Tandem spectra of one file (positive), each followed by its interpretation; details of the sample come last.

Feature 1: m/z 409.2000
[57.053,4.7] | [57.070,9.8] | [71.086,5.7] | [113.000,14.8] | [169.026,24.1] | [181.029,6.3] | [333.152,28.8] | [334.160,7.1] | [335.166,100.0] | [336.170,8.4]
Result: Fragments with one fitting formula: 71.086 C5H11+, 57.070 C4H9+. Formula: undetermined. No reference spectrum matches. RT 8.2 min.

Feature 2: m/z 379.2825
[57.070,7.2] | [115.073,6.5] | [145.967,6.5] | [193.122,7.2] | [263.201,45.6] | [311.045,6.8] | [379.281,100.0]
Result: Ion formula probably C21H40NaO4+. This ion alone may not settle the call. RT 8.4 min.

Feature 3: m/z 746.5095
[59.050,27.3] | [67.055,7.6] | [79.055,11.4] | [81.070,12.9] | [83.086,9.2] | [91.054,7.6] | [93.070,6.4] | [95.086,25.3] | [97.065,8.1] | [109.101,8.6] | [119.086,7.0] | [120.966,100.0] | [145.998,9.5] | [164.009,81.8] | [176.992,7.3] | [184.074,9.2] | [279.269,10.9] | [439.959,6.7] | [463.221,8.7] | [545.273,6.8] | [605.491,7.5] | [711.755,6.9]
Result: Ion formula probably C41H74NNaO7P+. RT 9.0 min.
Peak assignments: m/z 59.050 C3H7O+ | m/z 67.055 C5H7+ | m/z 79.055 C6H7+ | m/z 81.070 C6H9+ | m/z 83.086 C6H11+ | m/z 91.054 C7H7+ | m/z 93.070 C7H9+ | m/z 95.086 C7H11+ | m/z 97.065 C6H9O+ | m/z 109.101 C8H13+ | m/z 119.086 C9H11+ | m/z 145.998 C2H6NNaO3P+ | m/z 164.009 C2H8NNaO4P+ | m/z 176.992 C3H7NaO5P+ | m/z 279.269 C19H35O+ | m/z 463.221 C23H37NaO6P+

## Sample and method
Sample origin: Mus musculus
Instrument: Q Exactive
Material: stomach
Extract: methanol-water (1:1)
Method: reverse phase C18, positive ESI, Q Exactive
Dataset: ABX 3D Mouse Plates 1-16
Keywords: 3DMouse
MassIVE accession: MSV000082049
